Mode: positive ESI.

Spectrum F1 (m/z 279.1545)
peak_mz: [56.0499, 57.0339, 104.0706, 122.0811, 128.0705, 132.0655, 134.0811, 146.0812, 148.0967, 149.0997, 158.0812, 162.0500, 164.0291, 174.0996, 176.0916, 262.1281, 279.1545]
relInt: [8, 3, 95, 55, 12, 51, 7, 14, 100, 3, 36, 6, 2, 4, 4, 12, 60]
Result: Ion C11H23N2O6+, likely [M+H]+ of C11H22N2O6; structure open. Confidence 0.75. RT 19 s.
Assigned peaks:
- 56.0499: C3H6N+
- 104.0706: C4H10NO2+ loss of C7H13NO4
- 122.0811: C4H12NO3+ loss of C7H11NO3
- 128.0705: C6H10NO2+ loss of C5H13NO4
- 132.0655: C5H10NO3+ loss of C6H13NO3
- 134.0811: C5H12NO3+ loss of C6H11NO3
- 146.0812: C6H12NO3+ loss of C5H11NO3
- 148.0967: C6H14NO3+ loss of C5H9NO3
- 158.0812: C7H12NO3+ loss of C4H11NO3
- 176.0916: C7H14NO4+ loss of C4H9NO2
- 262.1281: C11H20NO6+ loss of NH3
- 279.1545: C11H23N2O6+ precursor

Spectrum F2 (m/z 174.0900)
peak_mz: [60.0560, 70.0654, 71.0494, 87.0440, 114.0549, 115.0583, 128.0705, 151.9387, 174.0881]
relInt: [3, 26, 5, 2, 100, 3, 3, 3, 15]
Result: Low-mass fragments fit 70.0654 C4H8N+. Often a marker: 70.0654 (proline immonium); isomers are possible. RT 19 s.

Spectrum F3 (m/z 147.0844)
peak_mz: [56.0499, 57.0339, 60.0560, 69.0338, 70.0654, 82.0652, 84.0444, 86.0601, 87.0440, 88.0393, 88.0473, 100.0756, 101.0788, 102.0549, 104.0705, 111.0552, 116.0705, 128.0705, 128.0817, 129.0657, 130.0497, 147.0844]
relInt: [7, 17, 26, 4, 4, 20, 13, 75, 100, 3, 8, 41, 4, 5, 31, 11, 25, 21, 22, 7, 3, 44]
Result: The ion is C6H12NO3+. What was isolated is the M+1 isotope of that ion. Confidence 0.98. RT 19 s.

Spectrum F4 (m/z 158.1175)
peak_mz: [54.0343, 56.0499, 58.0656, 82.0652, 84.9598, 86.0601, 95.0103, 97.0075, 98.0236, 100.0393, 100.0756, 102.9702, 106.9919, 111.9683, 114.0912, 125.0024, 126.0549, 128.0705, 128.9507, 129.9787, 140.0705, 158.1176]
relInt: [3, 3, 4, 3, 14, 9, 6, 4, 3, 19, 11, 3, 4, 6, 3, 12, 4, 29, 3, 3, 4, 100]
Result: Best ion formula, uncertain: C8H16NO2+. Confidence 0.89. RT 21 s.
Assigned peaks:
- 54.0343: C3H4N+ loss of C5H12O2
- 56.0499: C3H6N+ loss of C5H10O2
- 58.0656: C3H8N+ loss of C5H8O2
- 82.0652: C5H8N+ loss of C3H8O2
- 86.0601: C4H8NO+ loss of C4H8O
- 100.0393: C4H6NO2+ loss of C4H10
- 100.0756: C5H10NO+ loss of C3H6O
- 114.0912: C6H12NO+ loss of C2H4O
- 128.0705: C6H10NO2+ loss of C2H6
- 158.1176: C8H16NO2+ precursor

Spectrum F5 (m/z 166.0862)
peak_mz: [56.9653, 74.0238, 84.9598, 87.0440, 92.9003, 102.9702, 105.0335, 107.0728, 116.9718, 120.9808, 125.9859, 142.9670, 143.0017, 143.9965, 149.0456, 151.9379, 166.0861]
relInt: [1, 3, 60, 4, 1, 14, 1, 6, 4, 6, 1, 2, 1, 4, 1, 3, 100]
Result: The ion is C9H12NO2+. Possibly formed in the source. RT 21 s.

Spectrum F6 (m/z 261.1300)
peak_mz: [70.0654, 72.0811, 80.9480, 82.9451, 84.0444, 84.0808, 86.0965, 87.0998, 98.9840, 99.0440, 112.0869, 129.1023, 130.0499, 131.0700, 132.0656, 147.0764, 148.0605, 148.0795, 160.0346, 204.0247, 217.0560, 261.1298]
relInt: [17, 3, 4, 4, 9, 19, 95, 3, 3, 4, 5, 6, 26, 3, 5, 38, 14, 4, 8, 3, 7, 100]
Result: Unassigned. RT 21 s.

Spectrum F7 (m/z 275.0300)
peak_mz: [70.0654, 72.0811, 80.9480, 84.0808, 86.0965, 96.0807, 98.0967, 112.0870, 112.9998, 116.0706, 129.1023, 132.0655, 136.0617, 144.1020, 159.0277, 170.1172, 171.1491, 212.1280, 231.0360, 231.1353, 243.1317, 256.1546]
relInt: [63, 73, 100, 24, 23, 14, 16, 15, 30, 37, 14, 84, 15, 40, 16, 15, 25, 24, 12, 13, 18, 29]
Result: Low-mass fragments fit 136.0617 C5H6N5+, 72.0811 C4H10N+, 70.0654 C4H8N+. Often a marker: 136.0617 (protonated adenine), 70.0654 (proline immonium); isomers are possible. RT 22 s.

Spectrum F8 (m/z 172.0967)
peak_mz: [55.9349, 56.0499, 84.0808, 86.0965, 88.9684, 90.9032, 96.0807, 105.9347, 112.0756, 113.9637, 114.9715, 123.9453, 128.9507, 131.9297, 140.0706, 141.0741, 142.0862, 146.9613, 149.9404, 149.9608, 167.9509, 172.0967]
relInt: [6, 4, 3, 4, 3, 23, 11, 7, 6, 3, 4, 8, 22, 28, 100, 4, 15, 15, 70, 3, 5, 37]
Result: Best ion formula, uncertain: C8H14NO3+. A better scan would help confirm this. RT 22 s.

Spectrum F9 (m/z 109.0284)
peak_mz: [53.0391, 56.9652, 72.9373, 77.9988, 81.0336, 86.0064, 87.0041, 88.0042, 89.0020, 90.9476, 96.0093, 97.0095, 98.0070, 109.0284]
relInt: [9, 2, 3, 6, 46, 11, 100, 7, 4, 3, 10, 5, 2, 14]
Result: The ion is C6H5O2+. Much of the strong signal is not assigned to this ion. RT 22 s.

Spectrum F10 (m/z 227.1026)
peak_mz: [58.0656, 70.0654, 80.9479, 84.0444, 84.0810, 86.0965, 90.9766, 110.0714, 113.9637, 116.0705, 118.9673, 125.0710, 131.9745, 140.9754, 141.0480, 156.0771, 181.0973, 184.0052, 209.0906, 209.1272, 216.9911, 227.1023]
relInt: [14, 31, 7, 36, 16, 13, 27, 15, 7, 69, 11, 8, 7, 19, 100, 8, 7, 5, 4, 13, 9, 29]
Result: Ion C10H15N2O4+, likely [M+H]+ of C10H14N2O4; structure open. RT 23 s.

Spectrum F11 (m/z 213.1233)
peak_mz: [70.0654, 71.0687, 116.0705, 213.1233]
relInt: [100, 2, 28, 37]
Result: [M+H]+ of C10H16N2O3; probably Pro-Pro, O=C(O)C1CCCN1C(=O)C1CCCN1 or a near isomer. Confidence 0.74. RT 23 s.
Assigned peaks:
- 70.0654: C4H8N+ loss of C6H9NO3
- 116.0705: C5H10NO2+ loss of C5H7NO
- 213.1233: C10H17N2O3+ precursor
Possible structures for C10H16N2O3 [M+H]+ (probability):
- 74% Pro-Pro, O=C(O)C1CCCN1C(=O)C1CCCN1
- 26% not listed

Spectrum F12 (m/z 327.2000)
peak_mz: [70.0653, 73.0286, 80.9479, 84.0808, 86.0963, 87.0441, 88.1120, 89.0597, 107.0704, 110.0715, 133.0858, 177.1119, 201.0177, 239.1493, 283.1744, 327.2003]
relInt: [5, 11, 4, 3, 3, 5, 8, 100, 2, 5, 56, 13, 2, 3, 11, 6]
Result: [M+H]+ of C14H30O8, probably heptaethylene glycol, OCCOCCOCCOCCOCCOCCOCCO. Confidence 0.73. RT 25 s.
Assigned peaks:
- 73.0286: C3H5O2+
- 87.0441: C4H7O2+
- 89.0597: C4H9O2+ from *CCOCCO
- 133.0858: C6H13O3+ from *CCOCCOCCO
- 177.1119: C8H17O4+ from *CCOCCOCCOCCO
- 283.1744: C12H27O7+ loss of C2H4O
- 327.2003: C14H31O8+ precursor
Possible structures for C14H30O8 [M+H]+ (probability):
- 73% heptaethylene glycol, OCCOCCOCCOCCOCCOCCOCCO
- 27% not listed

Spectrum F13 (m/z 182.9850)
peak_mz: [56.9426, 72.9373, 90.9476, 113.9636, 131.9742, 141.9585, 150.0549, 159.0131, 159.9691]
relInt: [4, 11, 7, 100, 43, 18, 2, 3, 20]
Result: Likely inorganic or metal-containing ion. Confidence 0.80. RT 25 s.

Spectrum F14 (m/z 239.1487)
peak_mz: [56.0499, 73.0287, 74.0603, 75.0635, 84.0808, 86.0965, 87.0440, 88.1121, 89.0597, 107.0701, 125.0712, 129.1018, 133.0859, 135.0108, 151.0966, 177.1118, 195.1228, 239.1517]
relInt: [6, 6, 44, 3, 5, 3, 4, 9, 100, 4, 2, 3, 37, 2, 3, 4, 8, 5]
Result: [M+H]+ of C10H22O6, probably pentaethylene glycol, OCCOCCOCCOCCOCCO. Confidence 0.77. RT 26 s.
Assigned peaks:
- 73.0287: C3H5O2+ loss of C7H18O4
- 89.0597: C4H9O2+ from *CCOCCO
- 133.0859: C6H13O3+ from *CCOCCOCCO
- 177.1118: C8H17O4+ from *CCOCCOCCOCCO
- 195.1228: C8H19O5+ loss of C2H4O
- 239.1517: C10H23O6+ precursor
Possible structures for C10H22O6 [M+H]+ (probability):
- 77% pentaethylene glycol, OCCOCCOCCOCCOCCO
- 3% 2-[2-[1-[2-(2-hydroxyethoxy)ethoxy]ethoxy]ethoxy]ethanol, CC(OCCOCCO)OCCOCCO
- 20% not listed

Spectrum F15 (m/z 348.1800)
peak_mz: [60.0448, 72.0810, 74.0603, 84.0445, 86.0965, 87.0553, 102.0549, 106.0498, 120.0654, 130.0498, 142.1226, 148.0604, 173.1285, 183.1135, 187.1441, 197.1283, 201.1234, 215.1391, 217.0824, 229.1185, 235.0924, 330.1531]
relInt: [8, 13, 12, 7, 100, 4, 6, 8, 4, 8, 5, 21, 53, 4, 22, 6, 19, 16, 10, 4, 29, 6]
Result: Best ion formula, uncertain: C19H26NO5+. A better scan would help confirm this. Confidence 0.79. RT 27 s.
Assigned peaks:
- 60.0448: C2H6NO+
- 72.0810: C4H10N+
- 74.0603: C3H8NO+
- 84.0445: C4H6NO+
- 86.0965: C5H12N+
- 102.0549: C4H8NO2+
- 106.0498: C3H8NO3+
- 120.0654: C4H10NO3+
- 130.0498: C5H8NO3+
- 142.1226: C8H16NO+
- 148.0604: C5H10NO4+

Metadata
Source given for the study: environmental samples
Acquired on: Q Exactive
Preparation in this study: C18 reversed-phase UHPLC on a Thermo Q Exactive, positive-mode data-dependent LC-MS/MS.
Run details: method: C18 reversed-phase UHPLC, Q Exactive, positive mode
Data set: EMP 500 Metabolomics
